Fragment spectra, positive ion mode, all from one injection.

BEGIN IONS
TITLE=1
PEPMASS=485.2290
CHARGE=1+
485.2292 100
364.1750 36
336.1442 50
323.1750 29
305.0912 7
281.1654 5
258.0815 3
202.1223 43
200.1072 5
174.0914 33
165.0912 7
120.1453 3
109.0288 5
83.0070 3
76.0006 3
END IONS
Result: Precursor loses C6H10O5 to 323.1750. By mass alone: 109.0288 C6H5O2+. Candidate ion formulas, none certain: C26H33N2O7+ (86% of fragment height). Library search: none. Elutes at 303 s.

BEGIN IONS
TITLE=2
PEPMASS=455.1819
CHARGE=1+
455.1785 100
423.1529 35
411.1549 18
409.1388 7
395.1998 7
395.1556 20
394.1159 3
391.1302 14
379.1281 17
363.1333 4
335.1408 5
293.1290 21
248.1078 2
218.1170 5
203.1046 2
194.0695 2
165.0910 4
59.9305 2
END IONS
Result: Precursor loses C2H6O to 409.1388, C6H10O5 to 293.1290. No formula scored well. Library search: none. Elutes at 304 s.

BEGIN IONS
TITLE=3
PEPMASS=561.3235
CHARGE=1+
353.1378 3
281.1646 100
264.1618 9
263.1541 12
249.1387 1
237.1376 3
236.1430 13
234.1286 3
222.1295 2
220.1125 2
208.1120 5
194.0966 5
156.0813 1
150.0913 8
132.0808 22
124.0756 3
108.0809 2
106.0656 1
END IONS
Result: Best ion formula, uncertain: C36H41N4O2+. Elutes at 305 s.

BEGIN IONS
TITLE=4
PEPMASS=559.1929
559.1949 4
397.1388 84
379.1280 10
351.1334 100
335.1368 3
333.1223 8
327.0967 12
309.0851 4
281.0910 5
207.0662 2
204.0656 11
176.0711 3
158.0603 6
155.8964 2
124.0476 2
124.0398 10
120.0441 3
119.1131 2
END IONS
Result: Precursor loses C6H10O5 to 397.1388. Fragments: 397.1388 C21H21N2O6+, 379.1280 C21H19N2O5+, 351.1334 C20H19N2O4+, 327.0967 C17H15N2O5+, 204.0656 C11H10NO3+, 124.0398 C6H6NO2+. C27H31N2O11+; most likely C27H30N2O11 as [M+H]+. No structure assigned. Elutes at 306 s.
Chance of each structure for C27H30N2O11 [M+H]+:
C=CC1C(OC2OC(CO)C(O)C(O)C2O)OC=C2C(=O)N3C(C(=O)O)CC4(C(=O)Nc5ccccc54)C3CC21, p=46%
something else, p=54%

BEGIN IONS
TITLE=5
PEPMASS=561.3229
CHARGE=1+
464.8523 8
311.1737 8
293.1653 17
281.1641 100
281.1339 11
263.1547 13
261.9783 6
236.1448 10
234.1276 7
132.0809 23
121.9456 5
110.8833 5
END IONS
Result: Best ion formula, uncertain: C36H41N4O2+. Elutes at 307 s.

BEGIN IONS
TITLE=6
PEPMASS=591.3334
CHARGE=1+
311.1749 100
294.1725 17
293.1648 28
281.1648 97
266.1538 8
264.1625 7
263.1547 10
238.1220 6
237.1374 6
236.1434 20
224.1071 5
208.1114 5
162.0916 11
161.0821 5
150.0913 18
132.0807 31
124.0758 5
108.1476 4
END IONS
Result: C37H43N4O3+; most likely C37H42N4O3 as [M+H]+. No structure assigned. Elutes at 307 s.

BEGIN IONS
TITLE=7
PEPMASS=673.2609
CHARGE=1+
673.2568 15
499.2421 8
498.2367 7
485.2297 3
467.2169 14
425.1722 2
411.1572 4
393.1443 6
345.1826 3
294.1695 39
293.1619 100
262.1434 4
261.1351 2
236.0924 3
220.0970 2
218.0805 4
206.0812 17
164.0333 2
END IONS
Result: Candidate ion formulas, none certain: C33H41N2O13+ (90% of fragment height). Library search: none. Elutes at 307 s.

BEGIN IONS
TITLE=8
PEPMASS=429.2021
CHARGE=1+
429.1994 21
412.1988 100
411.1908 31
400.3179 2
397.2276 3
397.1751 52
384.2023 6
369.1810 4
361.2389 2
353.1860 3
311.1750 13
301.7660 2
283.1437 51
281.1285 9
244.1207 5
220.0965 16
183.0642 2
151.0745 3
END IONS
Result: Precursor loses H2O to 411.1908, CH4O to 397.1751, C6H10O4 to 283.1437. Fragments: 411.1908 C23H27N2O5+, 397.1751 C22H25N2O5+, 283.1437 C17H19N2O2+. Best ion formula, uncertain: C23H29N2O6+. Elutes at 308 s.

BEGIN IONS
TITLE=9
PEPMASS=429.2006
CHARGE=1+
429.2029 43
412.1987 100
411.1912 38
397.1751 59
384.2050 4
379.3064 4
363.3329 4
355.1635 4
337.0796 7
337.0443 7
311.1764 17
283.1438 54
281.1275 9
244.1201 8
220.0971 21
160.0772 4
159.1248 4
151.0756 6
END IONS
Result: Precursor loses H2O to 411.1912, CH4O to 397.1751, C6H10O4 to 283.1438. Best ion formula, uncertain: C23H29N2O6+. Elutes at 308 s.

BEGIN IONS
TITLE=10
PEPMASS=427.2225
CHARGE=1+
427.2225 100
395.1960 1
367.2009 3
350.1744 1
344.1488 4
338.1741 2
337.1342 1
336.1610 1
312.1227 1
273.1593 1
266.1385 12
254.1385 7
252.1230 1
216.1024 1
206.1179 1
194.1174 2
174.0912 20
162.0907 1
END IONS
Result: Precursor loses C2H4O2 to 367.2009. Main product ions: 344.1488 C19H22NO5+, 266.1385 C14H20NO4+, 254.1385 C13H20NO4+, 174.0912 C11H12NO+. Tentatively COC(=O)C1C(OC(C)=O)CCC2CN3CCc4c([nH]c5cc(OC)ccc45)C3CC21 or a related isomer (C24H30N2O5, [M+H]+). Class: Corynanthean-type alkaloids. Elutes at 309 s.
Chance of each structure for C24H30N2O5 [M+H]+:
COC(=O)C1C(OC(C)=O)CCC2CN3CCc4c([nH]c5cc(OC)ccc45)C3CC21, p=28%
COC(=O)C1C(OC(C)=O)CCC2CN3CCc4c([nH]c5ccc(OC)cc45)C3CC21, p=15%
something else, p=57%

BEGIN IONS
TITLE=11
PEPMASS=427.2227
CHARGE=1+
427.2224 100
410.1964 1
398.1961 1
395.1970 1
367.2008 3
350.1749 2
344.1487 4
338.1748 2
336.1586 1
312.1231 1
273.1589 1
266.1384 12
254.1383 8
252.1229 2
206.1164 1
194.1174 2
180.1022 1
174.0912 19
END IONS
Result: Precursor loses C2H4O2 to 367.2008. Tentatively COC(=O)C1C(OC(C)=O)CCC2CN3CCc4c([nH]c5cc(OC)ccc45)C3CC21 or a related isomer (C24H30N2O5, [M+H]+). Elutes at 310 s.
Chance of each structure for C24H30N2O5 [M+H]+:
COC(=O)C1C(OC(C)=O)CCC2CN3CCc4c([nH]c5cc(OC)ccc45)C3CC21, p=28%
COC(=O)C1C(OC(C)=O)CCC2CN3CCc4c([nH]c5ccc(OC)cc45)C3CC21, p=15%
something else, p=57%

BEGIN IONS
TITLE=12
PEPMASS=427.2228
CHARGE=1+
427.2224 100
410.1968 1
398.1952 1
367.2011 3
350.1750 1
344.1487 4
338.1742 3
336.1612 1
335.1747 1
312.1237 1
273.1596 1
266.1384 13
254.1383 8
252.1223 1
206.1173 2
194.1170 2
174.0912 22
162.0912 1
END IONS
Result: Precursor loses C2H4O2 to 367.2011. Tentatively COC(=O)C1C(OC(C)=O)CCC2CN3CCc4c([nH]c5cc(OC)ccc45)C3CC21 or a related isomer (C24H30N2O5, [M+H]+). Elutes at 311 s.
Chance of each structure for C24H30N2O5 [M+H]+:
COC(=O)C1C(OC(C)=O)CCC2CN3CCc4c([nH]c5cc(OC)ccc45)C3CC21, p=28%
COC(=O)C1C(OC(C)=O)CCC2CN3CCc4c([nH]c5ccc(OC)cc45)C3CC21, p=15%
something else, p=57%

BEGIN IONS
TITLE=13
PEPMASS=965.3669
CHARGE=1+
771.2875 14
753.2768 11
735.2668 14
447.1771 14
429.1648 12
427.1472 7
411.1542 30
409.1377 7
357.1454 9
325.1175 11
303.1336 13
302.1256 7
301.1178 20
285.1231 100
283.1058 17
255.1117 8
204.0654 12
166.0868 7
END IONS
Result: Best ion formula, uncertain: C50H58N2NaO16+. This ion alone may not settle the call. Elutes at 312 s.

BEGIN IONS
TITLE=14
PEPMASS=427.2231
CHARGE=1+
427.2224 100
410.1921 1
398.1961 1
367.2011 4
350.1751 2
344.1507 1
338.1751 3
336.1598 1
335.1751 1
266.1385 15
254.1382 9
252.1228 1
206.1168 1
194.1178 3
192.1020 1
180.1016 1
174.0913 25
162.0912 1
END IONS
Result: Precursor loses C2H4O2 to 367.2011. Tentatively COC(=O)C1C(OC(C)=O)CCC2CN3CCc4c([nH]c5cc(OC)ccc45)C3CC21 or a related isomer (C24H30N2O5, [M+H]+). Elutes at 313 s.
Chance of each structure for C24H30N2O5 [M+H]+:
COC(=O)C1C(OC(C)=O)CCC2CN3CCc4c([nH]c5cc(OC)ccc45)C3CC21, p=28%
COC(=O)C1C(OC(C)=O)CCC2CN3CCc4c([nH]c5ccc(OC)cc45)C3CC21, p=15%
something else, p=57%

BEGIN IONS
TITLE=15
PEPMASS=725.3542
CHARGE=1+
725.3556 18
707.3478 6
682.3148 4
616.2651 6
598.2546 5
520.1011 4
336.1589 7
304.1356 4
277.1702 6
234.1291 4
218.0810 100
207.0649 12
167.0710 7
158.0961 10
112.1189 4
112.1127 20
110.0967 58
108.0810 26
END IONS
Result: Best ion formula, uncertain: C41H49N4O8+. Elutes at 313 s.

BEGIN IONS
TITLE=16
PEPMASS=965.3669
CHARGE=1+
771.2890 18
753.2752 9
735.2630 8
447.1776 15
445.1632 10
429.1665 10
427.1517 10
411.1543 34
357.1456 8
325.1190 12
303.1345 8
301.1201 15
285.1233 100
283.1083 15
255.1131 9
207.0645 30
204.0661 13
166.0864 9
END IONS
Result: Best ion formula, uncertain: C46H61O22+. This ion alone may not settle the call. Some main peaks are unassigned, so the spectrum may be mixed. Elutes at 313 s.

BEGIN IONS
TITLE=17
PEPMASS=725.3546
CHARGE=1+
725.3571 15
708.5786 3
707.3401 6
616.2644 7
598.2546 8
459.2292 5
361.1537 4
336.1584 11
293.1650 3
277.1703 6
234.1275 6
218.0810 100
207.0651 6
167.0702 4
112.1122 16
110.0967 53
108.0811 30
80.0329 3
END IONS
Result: Best ion formula, uncertain: C41H49N4O8+. Elutes at 314 s.

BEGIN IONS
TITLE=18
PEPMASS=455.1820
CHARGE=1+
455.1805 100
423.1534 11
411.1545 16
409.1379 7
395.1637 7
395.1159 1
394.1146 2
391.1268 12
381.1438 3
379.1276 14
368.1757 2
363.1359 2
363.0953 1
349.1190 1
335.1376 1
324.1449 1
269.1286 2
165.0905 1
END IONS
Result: C24H27N2O7+; most likely C24H26N2O7 as [M+H]+. No structure assigned. Elutes at 315 s.

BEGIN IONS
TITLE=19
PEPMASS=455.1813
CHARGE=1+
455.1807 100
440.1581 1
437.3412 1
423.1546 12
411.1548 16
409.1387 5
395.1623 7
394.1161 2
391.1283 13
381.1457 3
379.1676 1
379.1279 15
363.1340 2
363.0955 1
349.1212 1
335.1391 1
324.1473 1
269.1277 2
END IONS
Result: Precursor loses CH4O to 423.1546, C2H6O to 409.1387, C2H4O2 to 395.1623. C24H27N2O7+; most likely C24H26N2O7 as [M+H]+. No structure assigned. Elutes at 316 s.

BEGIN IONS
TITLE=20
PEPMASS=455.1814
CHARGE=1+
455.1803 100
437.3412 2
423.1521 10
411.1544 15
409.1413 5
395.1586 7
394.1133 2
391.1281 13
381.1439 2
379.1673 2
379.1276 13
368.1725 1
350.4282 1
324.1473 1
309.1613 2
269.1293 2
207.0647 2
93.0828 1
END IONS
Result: Precursor loses C2H6O to 409.1413. Peaks explained: 411.1544 C22H23N2O6+, 395.1586 C22H23N2O5+, 391.1281 C22H19N2O5+, 379.1276 C21H19N2O5+. C24H27N2O7+; most likely C24H26N2O7 as [M+H]+. No structure assigned. Elutes at 318 s.

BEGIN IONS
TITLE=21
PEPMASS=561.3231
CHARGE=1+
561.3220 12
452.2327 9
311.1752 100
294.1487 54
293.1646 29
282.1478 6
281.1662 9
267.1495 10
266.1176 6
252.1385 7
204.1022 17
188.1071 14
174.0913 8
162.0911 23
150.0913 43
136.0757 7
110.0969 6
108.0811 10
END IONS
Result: By mass alone: 110.0969 C7H12N+, 108.0811 C7H10N+. No formula scored well. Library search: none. Elutes at 319 s.

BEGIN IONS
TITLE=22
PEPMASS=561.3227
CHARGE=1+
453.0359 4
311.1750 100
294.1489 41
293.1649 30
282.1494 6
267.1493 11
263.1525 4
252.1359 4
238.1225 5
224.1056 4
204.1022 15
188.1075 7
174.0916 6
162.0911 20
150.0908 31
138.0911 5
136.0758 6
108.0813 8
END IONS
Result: By mass alone: 136.0758 C8H10NO+, 108.0813 C7H10N+. No formula scored well. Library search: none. Elutes at 320 s.

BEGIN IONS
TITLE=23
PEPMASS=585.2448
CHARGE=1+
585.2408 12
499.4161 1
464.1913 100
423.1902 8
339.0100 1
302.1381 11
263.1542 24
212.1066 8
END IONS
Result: Candidate ion formulas, none certain: C30H37N2O10+ (96% of fragment height). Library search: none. Elutes at 321 s.

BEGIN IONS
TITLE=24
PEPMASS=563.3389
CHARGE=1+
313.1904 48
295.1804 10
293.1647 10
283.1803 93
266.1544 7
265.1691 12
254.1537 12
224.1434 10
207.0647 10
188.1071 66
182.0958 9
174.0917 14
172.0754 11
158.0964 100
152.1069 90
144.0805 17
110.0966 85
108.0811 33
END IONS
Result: By mass alone: 158.0964 C11H12N+, 144.0805 C10H10N+, 110.0966 C7H12N+, 108.0811 C7H10N+. No formula scored well. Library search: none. Elutes at 323 s.

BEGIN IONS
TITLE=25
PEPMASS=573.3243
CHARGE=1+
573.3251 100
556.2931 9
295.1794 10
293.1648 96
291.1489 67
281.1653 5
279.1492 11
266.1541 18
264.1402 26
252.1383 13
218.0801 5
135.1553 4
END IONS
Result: Best ion formula, uncertain: C29H49O11+. A better scan would help confirm this. Some main peaks are unassigned, so the spectrum may be mixed. Elutes at 323 s.

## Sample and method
Organism or sample type: Ochrosia elliptica
Instrument: Orbitrap Fusion
Setting: botanical garden, adult live plants
Material: leaf
Dataset: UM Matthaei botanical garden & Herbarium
Tags: Plant peptides
